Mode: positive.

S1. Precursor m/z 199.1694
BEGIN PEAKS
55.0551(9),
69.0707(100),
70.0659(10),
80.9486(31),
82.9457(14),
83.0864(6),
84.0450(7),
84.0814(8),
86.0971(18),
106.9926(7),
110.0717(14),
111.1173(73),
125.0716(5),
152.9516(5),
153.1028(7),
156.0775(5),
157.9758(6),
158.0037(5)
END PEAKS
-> Fragments with one fitting formula: 111.1173 C8H15+. Retention 0.6 min.

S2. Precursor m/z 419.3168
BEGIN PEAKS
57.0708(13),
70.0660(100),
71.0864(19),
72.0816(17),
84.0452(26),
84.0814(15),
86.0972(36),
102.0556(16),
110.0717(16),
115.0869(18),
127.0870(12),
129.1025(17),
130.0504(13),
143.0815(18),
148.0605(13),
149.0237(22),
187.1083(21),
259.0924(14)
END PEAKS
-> Fragments with one fitting formula: 143.0815 C6H11N2O2+, 130.0504 C5H8NO3+, 129.1025 C6H13N2O+, 127.0870 C6H11N2O+, 115.0869 C5H11N2O+, 110.0717 C5H8N3+, 102.0556 C4H8NO2+, 86.0972 C5H12N+, 84.0814 C5H10N+. Retention 0.6 min.

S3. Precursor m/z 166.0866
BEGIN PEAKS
57.0582(11),
70.0659(5) C4H8N+ (C5H4O2 lost),
74.0244(5) C2H4NO2+ (C7H8 lost),
84.0815(12) C5H10N+ (C4H2O2 lost),
90.0632(4),
97.0290(5) C5H5O2+ (C4H7N lost),
114.0737(4),
120.0812(100) C8H10N+ phenylalanine immonium,
142.9671(5),
166.0863(4) precursor
END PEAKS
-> [M+H]+ of C9H11NO2, probably Phenylalanine, NC(Cc1ccccc1)C(=O)O. (p = 0.82). Retention 0.6 min.
Chance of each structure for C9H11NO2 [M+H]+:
  Phenylalanine, NC(Cc1ccccc1)C(=O)O 0.82
  not listed 0.18

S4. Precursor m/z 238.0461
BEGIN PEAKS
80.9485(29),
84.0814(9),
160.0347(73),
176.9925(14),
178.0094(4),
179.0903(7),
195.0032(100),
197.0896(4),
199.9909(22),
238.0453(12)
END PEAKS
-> Tentatively glycerol-3-phosphoethanolamine, NCCOP(=O)(O)OCC(O)CO (C5H14NO6P, [M+Na]+). Retention 0.7 min.

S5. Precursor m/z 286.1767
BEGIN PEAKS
70.0659(25) C4H8N+,
72.0815(26) C4H10N+,
116.0710(100) C5H10NO2+,
127.0869(11) C6H11N2O+,
143.1181(24) C7H15N2O+,
155.0816(5) C7H11N2O2+,
171.1129(11) C8H15N2O2+,
187.1079(9) C8H15N2O3+ (C5H9NO lost)
END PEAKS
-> [M+H]+ of C13H23N3O4; a weak lead is Ala-Val-Pro, CC(N)C(=O)NC(C(=O)N1CCCC1C(=O)O)C(C)C or something close to it. Class: Carboxylic acids and derivatives. (p = 0.51). Retention 0.7 min.
Chance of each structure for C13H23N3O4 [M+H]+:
  Ala-Val-Pro, CC(N)C(=O)NC(C(=O)N1CCCC1C(=O)O)C(C)C 0.51
  Val-Ala-Pro, CC(NC(=O)C(N)C(C)C)C(=O)N1CCCC1C(=O)O 0.04
  CC(C)CC(N)C(=O)NCC(=O)N1CCCC1C(=O)O 0.04
  not listed 0.41

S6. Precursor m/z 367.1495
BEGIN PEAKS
70.0659(15) C4H8N+,
110.0717(12),
130.0653(18) C9H8N+,
132.0809(14) C9H10N+,
144.0809(28) C10H10N+,
146.0602(31) C9H8NO+,
156.0809(26) C11H10N+,
168.0809(12) C12H10N+,
183.0920(12) C12H11N2+,
188.0708(71) C11H10NO2+,
202.0867(13) C12H12NO2+,
218.0660(13) C8H12NO6+,
229.0973(100) C13H13N2O2+,
258.1127(17) C15H16NO3+,
276.1233(18) C15H18NO4+ (C2H5NO3 lost),
331.1292(20) C17H19N2O5+ (2 H2O lost),
332.1131(29) C17H18NO6+ (H2O + NH3 lost),
349.1396(38) C17H21N2O6+ (H2O lost)
END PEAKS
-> [M+H]+ of C17H22N2O7; probably 1-beta-D-Glucopyranosyl-L-tryptophan, NC(Cc1cn(C2OC(CO)C(O)C(O)C2O)c2ccccc12)C(=O)O or a near isomer. (p = 0.85). Retention 1.4 min.
Chance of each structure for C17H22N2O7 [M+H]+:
  Tryptophan 2-C-mannoside, NC(Cc1c(C2OC(CO)C(O)C(O)C2O)[nH]c2ccccc12)C(=O)O 0.30
  1-beta-D-Glucopyranosyl-L-tryptophan, NC(Cc1cn(C2OC(CO)C(O)C(O)C2O)c2ccccc12)C(=O)O 0.22
  O=C(O)C1Cc2c([nH]c3ccccc23)C(C(O)C(O)C(O)C(O)CO)N1 0.03
  not listed 0.45

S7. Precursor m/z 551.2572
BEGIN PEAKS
70.0659(20) C4H8N+,
84.0451(30) C4H6NO+,
85.0291(17) C4H5O2+,
86.0970(53) C5H12N+,
102.0555(27) C4H8NO2+,
126.0552(32) C6H8NO2+,
130.0501(29) C5H8NO3+,
143.0818(16) C6H11N2O2+,
148.0605(100) C5H10NO4+,
193.1338(19) C11H17N2O+,
196.1452(19) C10H18N3O+,
197.1286(37) C10H17N2O2+,
214.1551(15) C10H20N3O2+,
221.1287(35) C12H17N2O2+,
239.1392(29) C12H19N2O3+,
249.1233(17) C13H17N2O3+,
256.1655(12) C12H22N3O3+,
371.1922(16)
END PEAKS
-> Ion formula probably C22H39N4O12+. (p = 0.53). Retention 1.6 min.

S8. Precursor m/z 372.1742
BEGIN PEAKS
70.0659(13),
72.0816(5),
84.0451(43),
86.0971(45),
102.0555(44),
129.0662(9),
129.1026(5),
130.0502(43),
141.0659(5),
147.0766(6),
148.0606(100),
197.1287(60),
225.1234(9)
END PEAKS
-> Fragments with one fitting formula: 148.0606 C5H10NO4+, 147.0766 C5H11N2O3+, 141.0659 C6H9N2O2+, 130.0502 C5H8NO3+, 129.1026 C6H13N2O+, 129.0662 C5H9N2O2+, 102.0555 C4H8NO2+, 86.0971 C5H12N+, 84.0451 C4H6NO+. Retention 2.2 min.

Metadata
Sample origin: Bacteroides vulgatus
Mass spectrometer: Q Exactive
Study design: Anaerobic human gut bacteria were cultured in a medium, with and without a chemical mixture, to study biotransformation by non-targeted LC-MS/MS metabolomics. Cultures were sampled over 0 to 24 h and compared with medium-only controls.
Sample metadata: treatment: chemical mixture added; time: 18 h; method: C18 reverse phase, positive ESI, Q Exactive; strain: ATCC 8482; extract: methanol-water 1:1
Title: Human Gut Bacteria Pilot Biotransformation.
